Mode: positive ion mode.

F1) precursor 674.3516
{70.065, 34} (C4H8N+)
{98.060, 3} (C5H8NO+)
{101.071, 3} (C4H9N2O+)
{115.087, 4} (C5H11N2O+)
{118.087, 3} (C5H12NO2+)
{120.081, 30} (C8H10N+)
{121.084, 2}
{126.055, 6} (C6H8NO2+)
{195.113, 4} (C10H15N2O2+)
{198.124, 7} (C9H16N3O2+)
{217.134, 29} (C13H17N2O+)
{218.137, 4}
{226.119, 24} (C10H16N3O3+)
{227.123, 3}
{245.129, 13} (C14H17N2O2+)
{246.133, 2}
{313.151, 5} (C13H21N4O5+)
{315.167, 5} (C13H23N4O5+)
{323.172, 7} (C15H23N4O4+)
{333.178, 3}
{410.205, 2}
{413.206, 2} (C23H29N2O5+)
{428.215, 3}
{430.231, 13}
{431.233, 2}
{527.284, 16}
{528.287, 4}
{674.351, 100} (C32H48N7O9+ precursor)
Which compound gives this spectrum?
Likely CC(C)C(NC(=O)C(CO)NC(=O)C(CCC(N)=O)NC(=O)C1CCCN1C(=O)C1CCCN1C(=O)C(N)Cc1ccccc1)C(=O)O or a close isomer (C32H47N7O9, [M+H]+). Likely class: Polypeptides. Confidence 0.77. Retention 256 s.
Candidates for C32H47N7O9 [M+H]+, with the chance of each: CC(C)C(NC(=O)C(CO)NC(=O)C(CCC(N)=O)NC(=O)C1CCCN1C(=O)C1CCCN1C(=O)C(N)Cc1ccccc1)C(=O)O (0.77) | none of these (0.23)

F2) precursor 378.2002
{70.065, 100} (C4H8N+)
{71.068, 7}
{72.081, 9} (C4H10N+)
{86.096, 50} (C5H12N+)
{115.087, 7} (C5H11N2O+)
{118.087, 6} (C5H12NO2+)
{120.081, 14} (C8H10N+)
{125.071, 7} (C6H9N2O+)
{132.102, 7} (C6H14NO2+)
{157.061, 11} (C6H9N2O3+)
{167.082, 18} (C8H11N2O2+)
{171.092, 7} (C11H11N2+)
{175.071, 10} (C6H11N2O4+)
{183.150, 10} (C10H19N2O+)
{184.108, 11} (C8H14N3O2+)
{201.124, 7} (C9H17N2O3+)
{203.067, 15} (C7H11N2O5+)
{209.108, 8}
{212.103, 42} (C9H14N3O3+)
{215.118, 6} (C13H15N2O+)
{215.139, 16} (C10H19N2O3+)
{229.155, 48} (C11H21N2O3+)
{230.158, 7}
{243.113, 9} (C14H15N2O2+)
{244.129, 12} (C10H18N3O4+)
{263.140, 11} (C14H19N2O3+)
{316.150, 7}
{369.687, 8}
Which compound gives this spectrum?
Tentative composition C19H28N3O5+. The call may need more than this one scan. Confidence 0.58. Retention 256 s.
Candidates for C19H27N3O5 [M+H]+, with the chance of each: Tyr-Pro-Val, CC(C)C(NC(=O)C1CCCN1C(=O)C(N)Cc1ccc(O)cc1)C(=O)O (0.40) | none of these (0.60)

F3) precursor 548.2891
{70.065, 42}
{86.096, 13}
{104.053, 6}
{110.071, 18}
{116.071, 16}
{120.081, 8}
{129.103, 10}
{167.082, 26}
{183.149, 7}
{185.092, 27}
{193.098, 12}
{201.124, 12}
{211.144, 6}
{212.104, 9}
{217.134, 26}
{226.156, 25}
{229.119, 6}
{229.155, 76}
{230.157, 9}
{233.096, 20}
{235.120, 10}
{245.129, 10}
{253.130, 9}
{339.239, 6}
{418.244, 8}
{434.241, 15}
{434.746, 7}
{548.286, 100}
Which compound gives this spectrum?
Small ions: 129.103 C6H13N2O+, 120.081 C8H10N+, 116.071 C5H10NO2+, 86.096 C5H12N+, 70.065 C4H8N+. Often a marker: 86.096 (leucine or isoleucine immonium), 70.065 (proline immonium); isomers are possible. No formula scored well. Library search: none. Retention 257 s.

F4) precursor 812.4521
{70.065, 8} (C4H8N+)
{86.096, 17} (C5H12N+)
{101.071, 6} (C4H9N2O+)
{102.055, 8} (C4H8NO2+)
{197.129, 18} (C10H17N2O2+)
{214.156, 24} (C10H20N3O2+)
{215.140, 7} (C10H19N2O3+)
{224.140, 7}
{225.124, 15} (C11H17N2O3+)
{228.136, 8}
{229.156, 5} (C11H21N2O3+)
{230.114, 38}
{240.135, 5} (C11H18N3O3+)
{242.151, 39}
{243.135, 18}
{244.131, 16} (C11H14N7+)
{329.183, 6}
{341.219, 5}
{353.183, 16}
{354.168, 18}
{371.193, 59}
{372.195, 10}
{466.268, 8}
{484.277, 10}
{583.346, 17}
{584.349, 5}
{810.472, 8}
{812.451, 100} (C36H62N9O12+ precursor)
Which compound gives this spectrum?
C36H62N9O12+; most likely C36H61N9O12 as [M+H]+. No structure assigned. Likely class: Carboxylic acids and derivatives. Confidence 0.80. Retention 257 s.

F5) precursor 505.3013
{70.065, 20} (C4H8N+)
{86.096, 7} (C5H12N+)
{136.076, 20} (C8H10NO+)
{137.079, 1}
{183.149, 3}
{229.155, 100} (C11H21N2O3+)
{230.158, 11}
{249.160, 5} (C14H21N2O2+)
{277.156, 3}
{505.303, 2} (C26H41N4O6+ precursor)
What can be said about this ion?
Tentatively CCC(C)C(NC(=O)C1CCCN1C(=O)C(NC(=O)C(N)Cc1ccc(O)cc1)C(C)CC)C(=O)O or a related isomer (C26H40N4O6, [M+H]+). Confidence 0.53. Retention 257 s.

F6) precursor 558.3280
{70.065, 22} (C4H8N+)
{72.080, 4}
{98.060, 3}
{120.081, 1}
{126.055, 5} (C6H8NO2+)
{166.086, 1}
{167.118, 2}
{171.149, 6} (C9H19N2O+)
{195.113, 2}
{199.144, 3}
{263.139, 60} (C14H19N2O3+)
{264.143, 9}
{296.197, 2}
{360.192, 100} (C19H26N3O4+)
{361.195, 19}
{362.197, 2}
{558.329, 7} (C29H44N5O6+ precursor)
Best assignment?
Likely CC(C)C(N)C(=O)NC(C(=O)N1CCCC1C(=O)N1CCCC1C(=O)NC(Cc1ccccc1)C(=O)O)C(C)C or a close isomer (C29H43N5O6, [M+H]+). Likely class: Polypeptides. Confidence 0.79. Retention 259 s.
Candidates for C29H43N5O6 [M+H]+, with the chance of each: CC(C)C(N)C(=O)NC(C(=O)N1CCCC1C(=O)N1CCCC1C(=O)NC(Cc1ccccc1)C(=O)O)C(C)C (0.79) | none of these (0.21)

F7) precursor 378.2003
{70.065, 100} (C4H8N+)
{71.069, 6}
{72.081, 19} (C4H10N+)
{86.097, 30} (C5H12N+)
{102.055, 6} (C4H8NO2+)
{116.071, 7} (C5H10NO2+)
{118.086, 11} (C5H12NO2+)
{120.081, 18} (C8H10N+)
{146.061, 7} (C9H8NO+)
{166.086, 7} (C9H12NO2+)
{167.082, 7} (C8H11N2O2+)
{171.092, 14} (C11H11N2+)
{171.113, 6} (C8H15N2O2+)
{171.150, 7} (C9H19N2O+)
{182.095, 9} (C13H12N+)
{199.111, 6} (C14H15O+)
{209.108, 18}
{212.103, 12} (C9H14N3O3+)
{215.119, 13} (C13H15N2O+)
{215.140, 34} (C10H19N2O3+)
{217.133, 11} (C13H17N2O+)
{226.134, 6} (C14H16N3+)
{229.155, 16} (C11H21N2O3+)
{237.104, 16}
{243.113, 18} (C14H15N2O2+)
{244.129, 14} (C10H18N3O4+)
{245.129, 8} (C14H17N2O2+)
{263.140, 20} (C14H19N2O3+)
Identity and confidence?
Tentative composition C19H28N3O5+. The call may need more than this one scan. Confidence 0.63. Retention 259 s.
Candidates for C19H27N3O5 [M+H]+, with the chance of each: Tyr-Pro-Val, CC(C)C(NC(=O)C1CCCN1C(=O)C(N)Cc1ccc(O)cc1)C(=O)O (0.40) | none of these (0.60)

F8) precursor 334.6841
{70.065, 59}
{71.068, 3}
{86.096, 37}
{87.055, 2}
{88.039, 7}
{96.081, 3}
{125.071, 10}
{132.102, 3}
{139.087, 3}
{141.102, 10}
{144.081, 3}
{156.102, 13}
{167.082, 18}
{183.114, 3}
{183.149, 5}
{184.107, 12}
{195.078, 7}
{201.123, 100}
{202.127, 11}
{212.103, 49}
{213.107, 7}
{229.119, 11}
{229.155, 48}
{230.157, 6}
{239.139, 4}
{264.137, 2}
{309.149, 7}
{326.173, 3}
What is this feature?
Small ions: 125.071 C6H9N2O+, 88.039 C3H6NO2+, 86.096 C5H12N+, 70.065 C4H8N+. Often a marker: 86.096 (leucine or isoleucine immonium), 70.065 (proline immonium); isomers are possible. No formula scored well. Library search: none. Retention 260 s.

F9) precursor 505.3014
{70.065, 23} (C4H8N+)
{71.069, 2}
{86.096, 8} (C5H12N+)
{110.071, 2}
{116.071, 1}
{120.080, 2}
{129.103, 2}
{136.076, 24} (C8H10NO+)
{137.079, 2}
{183.149, 3}
{229.155, 100} (C11H21N2O3+)
{230.159, 12}
{244.131, 1}
{249.161, 5} (C14H21N2O2+)
{263.139, 2}
{277.155, 3}
{505.303, 2} (C26H41N4O6+ precursor)
Identity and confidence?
Tentatively CCC(C)C(NC(=O)C1CCCN1C(=O)C(NC(=O)C(N)Cc1ccc(O)cc1)C(C)CC)C(=O)O or a related isomer (C26H40N4O6, [M+H]+). Confidence 0.53. Retention 260 s.

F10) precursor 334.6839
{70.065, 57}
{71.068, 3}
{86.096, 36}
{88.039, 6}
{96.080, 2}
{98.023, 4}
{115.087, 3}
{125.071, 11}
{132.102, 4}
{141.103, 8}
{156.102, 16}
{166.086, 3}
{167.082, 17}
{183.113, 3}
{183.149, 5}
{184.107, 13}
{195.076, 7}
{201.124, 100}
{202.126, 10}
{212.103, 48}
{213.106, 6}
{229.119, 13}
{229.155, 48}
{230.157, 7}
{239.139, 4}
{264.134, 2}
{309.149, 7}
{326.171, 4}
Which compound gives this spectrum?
Small ions: 125.071 C6H9N2O+, 88.039 C3H6NO2+, 86.096 C5H12N+, 70.065 C4H8N+. Often a marker: 86.096 (leucine or isoleucine immonium), 70.065 (proline immonium); isomers are possible. No formula scored well. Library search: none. Retention 260 s.

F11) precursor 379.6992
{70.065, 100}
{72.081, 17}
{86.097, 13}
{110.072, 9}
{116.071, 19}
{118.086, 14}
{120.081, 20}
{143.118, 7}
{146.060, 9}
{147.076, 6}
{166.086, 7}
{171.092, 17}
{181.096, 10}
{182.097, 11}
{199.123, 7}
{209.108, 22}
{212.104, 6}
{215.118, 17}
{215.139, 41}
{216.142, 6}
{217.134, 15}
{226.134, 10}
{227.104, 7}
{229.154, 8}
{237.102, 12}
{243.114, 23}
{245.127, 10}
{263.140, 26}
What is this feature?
Small ions: 120.081 C8H10N+, 118.086 C5H12NO2+, 116.071 C5H10NO2+, 86.097 C5H12N+, 72.081 C4H10N+, 70.065 C4H8N+. Often a marker: 120.081 (phenylalanine immonium), 70.065 (proline immonium); isomers are possible. No formula scored well. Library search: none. Retention 261 s.

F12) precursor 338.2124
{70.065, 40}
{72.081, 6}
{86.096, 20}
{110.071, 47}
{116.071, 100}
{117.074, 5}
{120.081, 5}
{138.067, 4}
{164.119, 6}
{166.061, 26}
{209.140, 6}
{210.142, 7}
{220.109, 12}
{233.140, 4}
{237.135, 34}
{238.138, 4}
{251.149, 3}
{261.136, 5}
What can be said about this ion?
Small ions: 120.081 C8H10N+, 116.071 C5H10NO2+, 86.096 C5H12N+, 72.081 C4H10N+, 70.065 C4H8N+. Often a marker: 86.096 (leucine or isoleucine immonium), 70.065 (proline immonium); isomers are possible. Formula candidates: C22H28NO2+, score 0.26. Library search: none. Retention 261 s.

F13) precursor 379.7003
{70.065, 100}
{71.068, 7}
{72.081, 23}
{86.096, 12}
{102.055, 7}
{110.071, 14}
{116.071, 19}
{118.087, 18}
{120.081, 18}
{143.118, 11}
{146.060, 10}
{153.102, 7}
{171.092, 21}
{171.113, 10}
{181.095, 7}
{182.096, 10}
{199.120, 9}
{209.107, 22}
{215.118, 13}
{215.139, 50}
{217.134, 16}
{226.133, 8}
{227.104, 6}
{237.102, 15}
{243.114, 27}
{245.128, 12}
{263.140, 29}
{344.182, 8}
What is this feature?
Small ions: 120.081 C8H10N+, 118.087 C5H12NO2+, 116.071 C5H10NO2+, 102.055 C4H8NO2+, 86.096 C5H12N+, 72.081 C4H10N+, 70.065 C4H8N+. Often a marker: 120.081 (phenylalanine immonium), 70.065 (proline immonium); isomers are possible. No formula scored well. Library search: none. Retention 262 s.

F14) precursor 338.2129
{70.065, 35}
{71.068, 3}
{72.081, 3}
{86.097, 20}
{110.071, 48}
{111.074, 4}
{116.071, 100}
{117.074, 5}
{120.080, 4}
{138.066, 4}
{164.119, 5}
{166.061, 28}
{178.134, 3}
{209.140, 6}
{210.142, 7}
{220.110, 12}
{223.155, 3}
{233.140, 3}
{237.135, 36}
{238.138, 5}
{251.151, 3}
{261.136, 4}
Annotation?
Small ions: 116.071 C5H10NO2+, 86.097 C5H12N+, 70.065 C4H8N+. Often a marker: 86.097 (leucine or isoleucine immonium), 70.065 (proline immonium); isomers are possible. No formula scored well. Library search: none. Retention 262 s.

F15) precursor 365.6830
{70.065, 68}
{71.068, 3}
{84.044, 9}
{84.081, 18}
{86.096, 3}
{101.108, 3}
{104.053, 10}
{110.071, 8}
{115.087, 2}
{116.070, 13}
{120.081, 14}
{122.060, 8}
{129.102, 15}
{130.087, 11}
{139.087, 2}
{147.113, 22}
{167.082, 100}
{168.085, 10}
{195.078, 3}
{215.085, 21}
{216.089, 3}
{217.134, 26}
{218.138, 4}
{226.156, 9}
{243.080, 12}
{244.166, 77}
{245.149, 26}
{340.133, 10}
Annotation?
Small ions: 130.087 C6H12NO2+, 129.102 C6H13N2O+, 122.060 C7H8NO+, 120.081 C8H10N+, 116.070 C5H10NO2+, 84.081 C5H10N+, 84.044 C4H6NO+, 70.065 C4H8N+. Often a marker: 84.081 (lysine or pipecolate immonium), 70.065 (proline immonium); isomers are possible. No formula scored well. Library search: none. Retention 263 s.

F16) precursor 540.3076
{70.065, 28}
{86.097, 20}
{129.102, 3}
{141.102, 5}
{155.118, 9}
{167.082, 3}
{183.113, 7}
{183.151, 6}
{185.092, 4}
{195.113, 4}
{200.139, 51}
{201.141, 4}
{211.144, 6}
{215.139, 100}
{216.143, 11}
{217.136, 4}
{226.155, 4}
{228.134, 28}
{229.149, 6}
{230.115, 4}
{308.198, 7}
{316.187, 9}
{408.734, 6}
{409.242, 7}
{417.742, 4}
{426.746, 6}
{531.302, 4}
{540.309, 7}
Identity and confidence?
Small ions: 155.118 C8H15N2O+, 86.097 C5H12N+, 70.065 C4H8N+. Often a marker: 86.097 (leucine or isoleucine immonium), 70.065 (proline immonium); isomers are possible. No formula scored well. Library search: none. Retention 263 s.

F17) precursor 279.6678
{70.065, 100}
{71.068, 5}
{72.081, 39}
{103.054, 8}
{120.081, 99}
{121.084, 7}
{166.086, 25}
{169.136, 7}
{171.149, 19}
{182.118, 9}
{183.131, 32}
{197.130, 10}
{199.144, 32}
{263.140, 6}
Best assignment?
Small ions: 72.081 C4H10N+, 70.065 C4H8N+. Often a marker: 70.065 (proline immonium); isomers are possible. No formula scored well. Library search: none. Retention 264 s.

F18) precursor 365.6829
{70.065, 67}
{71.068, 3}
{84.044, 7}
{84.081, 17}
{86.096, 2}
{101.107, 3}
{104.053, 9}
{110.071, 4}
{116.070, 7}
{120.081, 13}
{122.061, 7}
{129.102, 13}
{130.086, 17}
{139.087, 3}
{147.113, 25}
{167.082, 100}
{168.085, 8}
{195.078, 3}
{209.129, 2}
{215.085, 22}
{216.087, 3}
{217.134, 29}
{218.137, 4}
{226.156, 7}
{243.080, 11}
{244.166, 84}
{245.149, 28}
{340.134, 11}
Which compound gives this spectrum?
Small ions: 130.086 C6H12NO2+, 129.102 C6H13N2O+, 122.061 C7H8NO+, 120.081 C8H10N+, 116.070 C5H10NO2+, 84.081 C5H10N+, 84.044 C4H6NO+, 70.065 C4H8N+. Often a marker: 84.081 (lysine or pipecolate immonium), 70.065 (proline immonium); isomers are possible. No formula scored well. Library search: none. Retention 264 s.

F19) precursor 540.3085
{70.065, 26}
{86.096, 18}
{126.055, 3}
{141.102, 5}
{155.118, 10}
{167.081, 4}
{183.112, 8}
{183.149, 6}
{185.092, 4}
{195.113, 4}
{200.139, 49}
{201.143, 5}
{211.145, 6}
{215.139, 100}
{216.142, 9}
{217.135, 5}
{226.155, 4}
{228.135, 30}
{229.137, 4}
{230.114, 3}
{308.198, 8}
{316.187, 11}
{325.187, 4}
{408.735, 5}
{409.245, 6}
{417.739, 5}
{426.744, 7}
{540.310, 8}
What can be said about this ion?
Small ions: 155.118 C8H15N2O+, 141.102 C7H13N2O+, 86.096 C5H12N+, 70.065 C4H8N+. Often a marker: 86.096 (leucine or isoleucine immonium), 70.065 (proline immonium); isomers are possible. No formula scored well. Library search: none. Retention 264 s.

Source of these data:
Species: Burkholderia
Acquired on: impact
Extract: solid-phase extraction
Time: 24 h
Medium: LB
Title: Burkholderia trimethoprim LB
